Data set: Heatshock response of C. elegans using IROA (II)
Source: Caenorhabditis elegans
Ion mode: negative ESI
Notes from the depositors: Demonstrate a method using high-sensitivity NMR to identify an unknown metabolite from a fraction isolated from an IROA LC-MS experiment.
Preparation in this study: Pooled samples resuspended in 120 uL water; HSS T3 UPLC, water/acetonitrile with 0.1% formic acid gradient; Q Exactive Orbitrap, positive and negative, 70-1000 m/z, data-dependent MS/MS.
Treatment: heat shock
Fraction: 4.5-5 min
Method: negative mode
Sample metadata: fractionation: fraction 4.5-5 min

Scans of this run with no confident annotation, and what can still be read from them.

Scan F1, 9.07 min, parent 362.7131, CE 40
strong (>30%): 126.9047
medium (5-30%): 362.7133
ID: Likely inorganic or metal-containing ion. Confidence 0.80.

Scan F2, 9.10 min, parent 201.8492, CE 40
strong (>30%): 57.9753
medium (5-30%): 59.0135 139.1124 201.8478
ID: Likely inorganic or metal-containing ion. Confidence 0.80. The spectrum may be mixed.

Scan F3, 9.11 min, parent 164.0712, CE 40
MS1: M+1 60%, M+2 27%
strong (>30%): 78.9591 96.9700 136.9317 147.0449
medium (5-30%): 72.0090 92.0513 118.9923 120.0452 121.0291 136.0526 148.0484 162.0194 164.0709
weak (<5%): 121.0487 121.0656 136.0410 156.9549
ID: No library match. Formula: undetermined. Losses from the precursor: NH3 to 147.0449.

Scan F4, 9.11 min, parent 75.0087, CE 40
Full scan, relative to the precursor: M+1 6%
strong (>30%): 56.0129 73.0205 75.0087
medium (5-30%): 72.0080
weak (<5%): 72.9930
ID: Tentative composition C2H3O3-.

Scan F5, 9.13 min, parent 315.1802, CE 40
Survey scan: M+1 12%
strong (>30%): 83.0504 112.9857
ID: C16H27O6-; most likely C16H28O6 as [M-H]-. No structure assigned. Some main peaks are unassigned, so the spectrum may be mixed.

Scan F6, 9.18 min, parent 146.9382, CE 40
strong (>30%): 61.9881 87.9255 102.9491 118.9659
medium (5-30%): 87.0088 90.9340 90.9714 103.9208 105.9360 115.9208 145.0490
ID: Likely inorganic or metal-containing ion. Confidence 0.80. The spectrum may be mixed.

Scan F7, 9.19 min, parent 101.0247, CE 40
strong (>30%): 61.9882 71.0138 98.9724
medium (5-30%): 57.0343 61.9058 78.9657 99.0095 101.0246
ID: Tentative composition C4H5O3-. The spectrum may be mixed.

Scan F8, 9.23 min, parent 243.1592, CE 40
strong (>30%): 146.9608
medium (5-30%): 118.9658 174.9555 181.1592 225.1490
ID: Likely Brassylic acid, O=C(O)CCCCCCCCCCCC(=O)O or a close isomer (C13H24O4, [M-H]-). Some main peaks are unassigned, so the spectrum may be mixed. The spectrum may be mixed.
